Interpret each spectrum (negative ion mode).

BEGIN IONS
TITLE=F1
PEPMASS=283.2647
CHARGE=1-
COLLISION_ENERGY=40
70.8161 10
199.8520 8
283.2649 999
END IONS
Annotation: Tentative composition C18H35O2-. This scan alone may not settle the call. Eluted at 15.8 min.

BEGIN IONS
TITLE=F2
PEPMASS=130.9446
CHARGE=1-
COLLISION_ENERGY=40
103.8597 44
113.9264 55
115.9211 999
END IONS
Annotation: Likely inorganic or metal-containing ion. This scan alone may not settle the call. Eluted at 15.9 min.

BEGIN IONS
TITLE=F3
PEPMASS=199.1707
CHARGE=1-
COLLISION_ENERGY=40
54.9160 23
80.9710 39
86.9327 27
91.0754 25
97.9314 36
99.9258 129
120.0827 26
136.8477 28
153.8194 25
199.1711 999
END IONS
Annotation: Tentative composition C12H23O2-. Eluted at 15.9 min.

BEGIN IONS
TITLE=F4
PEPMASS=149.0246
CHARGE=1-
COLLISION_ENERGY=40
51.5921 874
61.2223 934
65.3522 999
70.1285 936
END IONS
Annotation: Tentative composition C8H5O3-. This scan alone may not settle the call. Eluted at 15.9 min.

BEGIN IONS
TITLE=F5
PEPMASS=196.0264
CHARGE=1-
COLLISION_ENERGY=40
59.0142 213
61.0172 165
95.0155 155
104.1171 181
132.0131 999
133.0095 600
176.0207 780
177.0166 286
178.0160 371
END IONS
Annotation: Precursor loses H2O to 178.0160, HF to 176.0207. Eluted at 15.9 min.

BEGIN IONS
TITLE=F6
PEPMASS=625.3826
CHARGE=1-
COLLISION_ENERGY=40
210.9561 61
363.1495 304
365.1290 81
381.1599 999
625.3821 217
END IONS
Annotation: Formula candidates: C31H61O8S2-, score 0.32. Eluted at 15.9 min.

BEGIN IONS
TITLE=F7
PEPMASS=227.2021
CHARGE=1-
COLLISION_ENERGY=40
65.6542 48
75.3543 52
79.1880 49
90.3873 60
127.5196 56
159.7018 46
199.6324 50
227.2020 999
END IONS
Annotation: Ion formula C14H27O2-; adduct and structure open. This scan alone may not settle the call. Eluted at 15.9 min.

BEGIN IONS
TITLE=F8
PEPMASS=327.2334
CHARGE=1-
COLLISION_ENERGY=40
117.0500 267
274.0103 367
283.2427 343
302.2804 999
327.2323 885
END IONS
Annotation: Tentative composition C22H31O2-. Much of the strong signal is not assigned to this ion. Eluted at 15.9 min.

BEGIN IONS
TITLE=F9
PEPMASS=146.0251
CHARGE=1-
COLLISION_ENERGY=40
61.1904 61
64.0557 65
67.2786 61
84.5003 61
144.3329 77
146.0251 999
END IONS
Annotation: Tentative composition C8H4NO2-. This scan alone may not settle the call. Eluted at 15.9 min.

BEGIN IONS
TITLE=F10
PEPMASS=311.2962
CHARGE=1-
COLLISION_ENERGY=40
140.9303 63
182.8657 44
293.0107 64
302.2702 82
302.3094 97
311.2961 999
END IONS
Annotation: Ion formula C20H39O2-; adduct and structure open. Eluted at 16.0 min.

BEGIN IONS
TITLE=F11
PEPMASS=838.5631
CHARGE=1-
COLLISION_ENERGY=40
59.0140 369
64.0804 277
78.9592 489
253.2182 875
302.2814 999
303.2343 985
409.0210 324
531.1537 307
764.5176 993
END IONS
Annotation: Ion formula C46H81NO10P-; adduct and structure open. Eluted at 16.0 min.

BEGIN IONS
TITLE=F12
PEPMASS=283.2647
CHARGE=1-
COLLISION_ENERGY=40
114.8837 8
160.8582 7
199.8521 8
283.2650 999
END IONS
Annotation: Ion formula C18H35O2-; adduct and structure open. May be an in-source fragment. Eluted at 16.0 min.

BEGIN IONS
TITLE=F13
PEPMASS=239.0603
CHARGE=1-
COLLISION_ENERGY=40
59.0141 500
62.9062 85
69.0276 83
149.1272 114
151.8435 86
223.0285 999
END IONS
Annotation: Formula candidates: C8H15O6S-, score 0.08. The spectrum may be mixed. Eluted at 16.0 min.

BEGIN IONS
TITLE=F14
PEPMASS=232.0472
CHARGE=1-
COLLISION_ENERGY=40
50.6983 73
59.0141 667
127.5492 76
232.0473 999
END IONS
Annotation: Tentative composition C8H10NO7-. This scan alone may not settle the call. Eluted at 16.0 min.
Ranked candidates for C8H11NO7 [M-H]-: 0.17 2,3-diacetyloxy-4-amino-4-oxobutanoic acid, CC(=O)OC(C(N)=O)C(OC(C)=O)C(=O)O | 0.04 CC(=O)OC1COC2C(O[N+](=O)[O-])COC12 | 0.79 none of these
Peaks: 232.0473 C8H10NO7- precursor | 59.0141 C2H3O2-

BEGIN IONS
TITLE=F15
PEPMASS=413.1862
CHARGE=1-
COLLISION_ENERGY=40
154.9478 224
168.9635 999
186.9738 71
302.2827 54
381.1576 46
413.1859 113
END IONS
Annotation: Formula candidates: C17H33O9S-, score 0.17. Eluted at 16.1 min.

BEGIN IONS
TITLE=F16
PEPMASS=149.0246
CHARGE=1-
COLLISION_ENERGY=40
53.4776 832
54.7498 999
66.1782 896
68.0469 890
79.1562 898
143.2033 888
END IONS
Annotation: Tentative composition C8H5O3-. This scan alone may not settle the call. Much of the strong signal is not assigned to this ion. Eluted at 16.1 min.

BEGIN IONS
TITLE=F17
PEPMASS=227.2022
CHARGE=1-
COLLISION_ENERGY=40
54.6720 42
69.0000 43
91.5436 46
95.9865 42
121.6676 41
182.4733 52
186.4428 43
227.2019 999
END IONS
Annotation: Tentative composition C14H27O2-. This scan alone may not settle the call. Eluted at 16.1 min.

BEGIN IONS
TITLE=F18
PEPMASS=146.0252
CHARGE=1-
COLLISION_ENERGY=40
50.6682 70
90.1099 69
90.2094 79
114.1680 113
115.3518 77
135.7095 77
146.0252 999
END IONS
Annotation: Tentative composition C8H4NO2-. This scan alone may not settle the call. Eluted at 16.1 min.

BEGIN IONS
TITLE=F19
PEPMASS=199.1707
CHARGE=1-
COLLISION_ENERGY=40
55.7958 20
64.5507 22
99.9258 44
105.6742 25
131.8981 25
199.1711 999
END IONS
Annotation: Ion formula C12H23O2-; adduct and structure open. This scan alone may not settle the call. Eluted at 16.2 min.

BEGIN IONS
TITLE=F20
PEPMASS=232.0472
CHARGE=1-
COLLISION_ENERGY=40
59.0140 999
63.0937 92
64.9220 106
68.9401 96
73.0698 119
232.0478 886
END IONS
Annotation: Tentative composition C8H10NO7-. This scan alone may not settle the call. Eluted at 16.2 min.
Ranked candidates for C8H11NO7 [M-H]-: 0.17 2,3-diacetyloxy-4-amino-4-oxobutanoic acid, CC(=O)OC(C(N)=O)C(OC(C)=O)C(=O)O | 0.04 CC(=O)OC1COC2C(O[N+](=O)[O-])COC12 | 0.79 none of these
Peaks: 232.0478 C8H10NO7- precursor | 59.0140 C2H3O2-

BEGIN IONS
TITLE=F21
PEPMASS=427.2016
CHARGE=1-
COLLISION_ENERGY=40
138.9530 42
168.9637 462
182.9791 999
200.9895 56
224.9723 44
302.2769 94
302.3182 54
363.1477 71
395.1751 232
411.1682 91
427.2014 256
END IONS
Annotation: Precursor loses CH4O to 395.1751. Formula candidates: C18H35O9S-, score 0.29. Eluted at 16.3 min.

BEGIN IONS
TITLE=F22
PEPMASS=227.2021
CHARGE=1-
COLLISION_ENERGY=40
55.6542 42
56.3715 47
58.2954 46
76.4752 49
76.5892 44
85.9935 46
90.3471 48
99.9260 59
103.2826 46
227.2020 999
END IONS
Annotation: Ion formula C14H27O2-; adduct and structure open. This scan alone may not settle the call. Eluted at 16.3 min.

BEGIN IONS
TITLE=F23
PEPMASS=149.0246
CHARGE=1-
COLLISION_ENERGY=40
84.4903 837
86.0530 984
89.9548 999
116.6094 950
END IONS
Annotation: Tentative composition C8H5O3-. This scan alone may not settle the call. Much of the strong signal is not assigned to this ion. Eluted at 16.3 min.

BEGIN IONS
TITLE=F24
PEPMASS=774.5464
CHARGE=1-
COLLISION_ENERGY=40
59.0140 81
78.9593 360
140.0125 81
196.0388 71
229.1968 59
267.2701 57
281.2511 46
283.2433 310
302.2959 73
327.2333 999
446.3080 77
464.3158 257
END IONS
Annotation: Tentatively the lipid PE O-40:7 (C45H78NO7P, [M-H]-). Eluted at 16.3 min.
Peaks: 464.3158 C23H47NO6P- | 327.2333 C22H31O2- | 283.2433 C21H31- | 267.2701 C18H35O- | 229.1968 C17H25- | 196.0388 C5H11NO5P- | 140.0125 C2H7NO4P- | 78.9593 O3P- | 59.0140 C2H3O2-

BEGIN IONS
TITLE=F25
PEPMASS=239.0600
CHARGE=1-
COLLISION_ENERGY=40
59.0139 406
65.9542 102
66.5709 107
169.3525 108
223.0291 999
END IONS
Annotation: Tentative composition C8H15O6S-. This scan alone may not settle the call. The spectrum may be mixed. Eluted at 16.3 min.
Peaks: 223.0291 C7H11O6S- (loss of CH4) | 59.0139 C2H3O2-

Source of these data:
Source: Mus musculus
Instrument: Thermo Q Exactive HF hybrid Orbitrap
Material: anterior cingulate cortex
Genotype: FMR1 knockout
Sample: treatment: KO; chromatography: Reversed phase; Thermo Hypersil GOLD aQ (100 x 2.1mm,1.9um)
Study: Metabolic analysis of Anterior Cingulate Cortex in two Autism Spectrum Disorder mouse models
